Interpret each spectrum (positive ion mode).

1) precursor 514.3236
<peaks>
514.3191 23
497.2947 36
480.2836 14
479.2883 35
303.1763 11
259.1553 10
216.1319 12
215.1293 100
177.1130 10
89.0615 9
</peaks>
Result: Tentative composition C23H48NO11+. A better scan would help confirm this. Elutes at 3.8 min.
Assigned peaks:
514.3191 = precursor
497.2947 = C23H45O11+ (loss of NH3)
215.1293 = C14H17NO+•

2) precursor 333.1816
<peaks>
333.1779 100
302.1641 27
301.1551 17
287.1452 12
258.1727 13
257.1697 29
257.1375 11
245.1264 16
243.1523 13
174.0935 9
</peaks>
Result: Tentative composition C18H25N2O4+. A better scan would help confirm this. Elutes at 3.8 min.

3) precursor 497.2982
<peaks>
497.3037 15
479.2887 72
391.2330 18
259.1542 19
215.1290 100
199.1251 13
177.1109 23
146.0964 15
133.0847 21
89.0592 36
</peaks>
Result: Tentative composition C23H45O11+. A better scan would help confirm this. Elutes at 3.8 min.

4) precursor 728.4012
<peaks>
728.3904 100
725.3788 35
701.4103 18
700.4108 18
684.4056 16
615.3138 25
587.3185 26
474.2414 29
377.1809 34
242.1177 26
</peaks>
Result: Tentative composition C36H54N7O9+. A better scan would help confirm this. Elutes at 3.8 min.
Assigned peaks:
728.3904 = precursor
684.4056 = C35H54N7O7+ (loss of CO2)
242.1177 = C15H16NO2+
Structure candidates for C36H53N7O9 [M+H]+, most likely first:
CC(C)CC1NC(=O)C(Cc2ccc(O)cc2)NC(=O)CNC(=O)C(CO)NC(=O)C2CCCN2C(=O)C2CCCN2C(=O)C(CC(C)C)NC1=O: 0.14
something else: 0.86

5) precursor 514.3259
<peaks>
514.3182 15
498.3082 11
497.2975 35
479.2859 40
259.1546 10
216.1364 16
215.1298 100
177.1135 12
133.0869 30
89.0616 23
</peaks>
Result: Neutral losses: NH3 to 497.2975, H2O + NH3 to 479.2859. Elutes at 3.8 min.

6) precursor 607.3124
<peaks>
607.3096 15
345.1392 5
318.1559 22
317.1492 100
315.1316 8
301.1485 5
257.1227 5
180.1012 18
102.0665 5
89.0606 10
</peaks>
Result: Tentative composition C33H43N4O7+. A better scan would help confirm this. Elutes at 3.8 min.
Assigned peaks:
607.3096 = precursor
345.1392 = C13H21N4O7+
318.1559 = C14H24NO7+
317.1492 = C17H21N2O4+
315.1316 = C17H19N2O4+
301.1485 = C12H21N4O5+
257.1227 = C10H17N4O4+
180.1012 = C10H14NO2+
102.0665 = C3H8N3O+

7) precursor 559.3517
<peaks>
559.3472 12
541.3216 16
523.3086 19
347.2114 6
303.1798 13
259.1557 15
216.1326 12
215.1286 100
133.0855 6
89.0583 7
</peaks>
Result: Tentative formulas, best first: C27H51N4O6S+ 0.17. Elutes at 3.8 min.

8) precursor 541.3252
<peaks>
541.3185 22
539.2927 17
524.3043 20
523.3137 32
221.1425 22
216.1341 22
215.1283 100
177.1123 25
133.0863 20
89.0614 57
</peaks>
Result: Tentative composition C25H49O12+. A better scan would help confirm this. Elutes at 3.8 min.

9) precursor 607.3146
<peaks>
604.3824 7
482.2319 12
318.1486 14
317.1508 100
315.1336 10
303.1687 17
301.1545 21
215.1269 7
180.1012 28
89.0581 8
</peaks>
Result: C33H43N4O7+; most likely C33H42N4O7 as [M+H]+. No structure assigned. Likely class: Tetrapyrroles and derivatives. A better scan would help confirm this. Elutes at 3.9 min.
Assigned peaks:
482.2319 = C31H32NO4+
318.1486 = C21H20NO2+
315.1336 = C17H19N2O4+
303.1687 = C17H23N2O3+
301.1545 = C17H21N2O3+
215.1269 = C11H19O4+
180.1012 = C10H14NO2+

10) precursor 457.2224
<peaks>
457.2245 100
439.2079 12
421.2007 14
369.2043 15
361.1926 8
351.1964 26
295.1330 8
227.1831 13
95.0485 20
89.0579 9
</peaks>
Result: Tentative composition C26H33O7+. Elutes at 3.9 min.

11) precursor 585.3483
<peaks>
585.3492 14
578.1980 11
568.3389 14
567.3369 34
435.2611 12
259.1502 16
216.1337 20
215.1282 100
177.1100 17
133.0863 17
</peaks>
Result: Tentative composition C27H53O13+. A better scan would help confirm this. Elutes at 3.9 min.
Assigned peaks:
585.3492 = precursor
567.3369 = C27H51O12+ (loss of H2O)
215.1282 = C11H19O4+
133.0863 = C6H13O3+
Structure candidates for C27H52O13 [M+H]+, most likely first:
C#CCOCCOCCOCCOCCOCCOCCOCCOCCOCCOCCOCCOCCO: 0.24
something else: 0.76

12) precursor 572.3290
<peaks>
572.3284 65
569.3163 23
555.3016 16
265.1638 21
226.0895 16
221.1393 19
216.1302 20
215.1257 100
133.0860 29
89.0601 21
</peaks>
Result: Neutral losses: NH3 to 555.3016. Low-mass fragments fit 133.0860 C6H13O3+, 89.0601 C4H9O2+. Commonly read as 133.0860 (polyethylene glycol unit), 89.0601 (polyethylene glycol unit), though other structures fit. Elutes at 3.9 min.

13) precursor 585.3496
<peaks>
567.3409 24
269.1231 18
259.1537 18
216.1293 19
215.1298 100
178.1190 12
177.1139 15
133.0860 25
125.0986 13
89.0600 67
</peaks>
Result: Tentative composition C27H53O13+. A better scan would help confirm this. Elutes at 3.9 min.

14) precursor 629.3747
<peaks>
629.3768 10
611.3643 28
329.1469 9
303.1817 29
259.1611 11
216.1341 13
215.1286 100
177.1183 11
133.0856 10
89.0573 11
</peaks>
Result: Tentative composition C29H57O14+. A better scan would help confirm this. Elutes at 3.9 min.
Assigned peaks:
629.3768 = precursor
611.3643 = C29H55O13+ (loss of H2O)
215.1286 = C11H19O4+
133.0856 = C6H13O3+
Structure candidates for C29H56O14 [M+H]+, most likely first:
C#CCOCCOCCOCCOCCOCCOCCOCCOCCOCCOCCOCCOCCOCCO: 0.24
something else: 0.76

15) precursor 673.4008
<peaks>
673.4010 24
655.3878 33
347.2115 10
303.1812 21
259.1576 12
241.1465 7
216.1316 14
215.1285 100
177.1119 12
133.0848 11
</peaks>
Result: Tentative composition C31H61O15+. A better scan would help confirm this. Elutes at 4.0 min.
Assigned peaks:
673.4010 = precursor
655.3878 = C31H59O14+ (loss of H2O)
303.1812 = C15H27O6+
215.1285 = C11H19O4+
177.1119 = C8H17O4+
133.0848 = C6H13O3+

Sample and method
Organism: Homo sapiens
MS platform: maXis impact HD
Study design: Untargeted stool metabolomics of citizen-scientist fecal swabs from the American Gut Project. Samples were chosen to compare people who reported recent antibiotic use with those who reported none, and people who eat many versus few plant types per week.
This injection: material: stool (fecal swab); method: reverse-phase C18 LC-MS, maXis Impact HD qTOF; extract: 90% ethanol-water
Project: American Gut Phase 1 - Metabolomics
Tags: human, stool, fecal, metabolome
